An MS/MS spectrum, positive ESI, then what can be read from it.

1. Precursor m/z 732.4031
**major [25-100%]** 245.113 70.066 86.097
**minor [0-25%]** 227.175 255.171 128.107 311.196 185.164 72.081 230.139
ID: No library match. No confident formula. Small ions: 128.107 C7H14NO+, 86.097 C5H12N+, 72.081 C4H10N+, 70.066 C4H8N+. RT 162 s.

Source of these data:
Listed for the study as a whole: Botrytis cinerea, Bacillus subtilis
Instrument: Q Exactive HF
Method: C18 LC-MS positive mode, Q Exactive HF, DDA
Data set: Botrytis-Bacillus - Interaction
